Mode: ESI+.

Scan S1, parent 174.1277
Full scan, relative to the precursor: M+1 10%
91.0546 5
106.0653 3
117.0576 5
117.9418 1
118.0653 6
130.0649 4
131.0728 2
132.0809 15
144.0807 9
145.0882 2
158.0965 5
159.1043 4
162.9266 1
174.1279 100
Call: Precursor loses C3H6 to 132.0809, C4H8 to 118.0653, C5H8 to 106.0653. Peaks explained: 144.0807 C10H10N+, 132.0809 C9H10N+, 118.0653 C8H8N+, 91.0546 C7H7+. [M+H]+ of C12H15N, probably 2,2,4-Trimethyl-1,2-dihydroquinoline, CC1=CC(C)(C)Nc2ccccc21. Estimated probability 0.86. RT 2.6 min.
Chance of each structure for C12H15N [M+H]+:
- 2,2,4-Trimethyl-1,2-dihydroquinoline, CC1=CC(C)(C)Nc2ccccc21 (86%)
- not listed (14%)

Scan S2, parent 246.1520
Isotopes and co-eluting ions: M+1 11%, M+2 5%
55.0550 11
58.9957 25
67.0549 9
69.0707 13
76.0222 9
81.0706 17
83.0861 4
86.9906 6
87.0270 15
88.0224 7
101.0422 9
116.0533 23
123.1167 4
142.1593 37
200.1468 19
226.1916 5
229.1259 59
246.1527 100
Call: Precursor loses NH3 to 229.1259, CH2O2 to 200.1468. Main product ions: 229.1259 C12H21O2S+, 200.1468 C11H22NS+, 142.1593 C9H20N+, 116.0533 C5H10NS+, 81.0706 C6H9+, 58.9957 C2H3S+. [M+H]+ of C12H23NO2S; best candidate, uncertain: 2-octyl-1,3-thiazolidine-4-carboxylic acid, CCCCCCCCC1NC(C(=O)O)CS1. Estimated probability 0.69. RT 2.7 min.
Chance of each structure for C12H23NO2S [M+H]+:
- 2-octyl-1,3-thiazolidine-4-carboxylic acid, CCCCCCCCC1NC(C(=O)O)CS1 (69%)
- not listed (31%)

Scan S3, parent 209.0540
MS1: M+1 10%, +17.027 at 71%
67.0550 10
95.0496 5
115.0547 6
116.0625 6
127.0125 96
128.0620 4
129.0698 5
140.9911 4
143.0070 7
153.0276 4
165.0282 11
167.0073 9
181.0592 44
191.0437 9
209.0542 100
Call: Precursor loses CO to 181.0592. Composition C12H12ClO+; not identified further. What was isolated is the M+2 isotope of that ion. RT 3.0 min.

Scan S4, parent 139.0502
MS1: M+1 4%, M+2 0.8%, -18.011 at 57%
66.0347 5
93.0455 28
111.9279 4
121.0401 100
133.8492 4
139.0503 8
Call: Precursor loses H2O to 121.0401, CH2O2 to 93.0455. Fragments: 121.0401 C6H5N2O+, 93.0455 C5H5N2+, 66.0347 C4H4N+. [M+H]+ of C6H6N2O2, probably Urocanic acid, O=C(O)C=Cc1cnc[nH]1. Estimated probability 0.78. RT 5.2 min.
Chance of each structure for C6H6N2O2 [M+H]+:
- Urocanic acid, O=C(O)C=Cc1cnc[nH]1 (78%)
- not listed (22%)

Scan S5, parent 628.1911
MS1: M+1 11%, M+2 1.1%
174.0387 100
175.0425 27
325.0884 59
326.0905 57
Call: Candidate ion formulas, none certain: C40H29F3NOS+ 0.13. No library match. RT 8.7 min.

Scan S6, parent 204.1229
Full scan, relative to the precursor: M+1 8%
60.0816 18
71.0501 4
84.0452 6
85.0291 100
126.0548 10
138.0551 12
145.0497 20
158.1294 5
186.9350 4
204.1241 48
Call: Precursor loses C3H9N to 145.0497. Fragment formulas: 145.0497 C6H9O4+, 138.0551 C7H8NO2+, 126.0548 C6H8NO2+, 85.0291 C4H5O2+, 84.0452 C4H6NO+, 60.0816 C3H10N+. [M]+ of C9H18NO4; a weak lead is Acetylcarnitine, CC(=O)OC(CC(=O)O)C[N+](C)(C)C or something close to it. Estimated probability 0.57. RT 8.7 min.
Chance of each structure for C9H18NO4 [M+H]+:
- Acetylcarnitine, CC(=O)OC(CC(=O)O)C[N+](C)(C)C (30%)
- not listed (70%)

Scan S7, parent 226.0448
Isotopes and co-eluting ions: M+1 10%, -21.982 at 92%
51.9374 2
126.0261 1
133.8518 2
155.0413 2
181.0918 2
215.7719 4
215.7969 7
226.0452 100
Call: Reads as inorganic or metal-containing ion. Estimated probability 0.65. RT 9.5 min.

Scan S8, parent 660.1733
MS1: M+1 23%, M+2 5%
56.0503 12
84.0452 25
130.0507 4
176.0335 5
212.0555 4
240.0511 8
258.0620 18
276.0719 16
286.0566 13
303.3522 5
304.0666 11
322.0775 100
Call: Ion formula probably C22H34N3O20+. Another ion of the same compound would help confirm this. Estimated probability 0.71. RT 17.0 min.

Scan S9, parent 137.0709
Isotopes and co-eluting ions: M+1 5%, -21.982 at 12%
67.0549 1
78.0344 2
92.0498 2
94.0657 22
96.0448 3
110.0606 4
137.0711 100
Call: Precursor loses HCN to 110.0606, HNCO to 94.0657. Main product ions: 110.0606 C6H8NO+, 96.0448 C5H6NO+, 94.0657 C6H8N+, 92.0498 C6H6N+, 78.0344 C5H4N+, 67.0549 C5H7+. [M]+ of C7H9N2O, probably 1-Methylnicotinamide, C[n+]1cccc(C(N)=O)c1. Class: Pyridines and derivatives. Estimated probability 0.89. RT 18.0 min.
Chance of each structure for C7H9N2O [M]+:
- 1-Methylnicotinamide, C[n+]1cccc(C(N)=O)c1 (89%)
- not listed (11%)

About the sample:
Species: Mus musculus
MS platform: Thermo Q Exactive HF hybrid Orbitrap
Treatment: vehicle (PBS)
Material: Retina
Extract: 80% methanol
Strain: C57BL/6J
Time: postnatal day 10
Health: normal control
Method: HILIC; SeQuant ZIC-pHILIC (150 x 2.1mm, 5um)
Project: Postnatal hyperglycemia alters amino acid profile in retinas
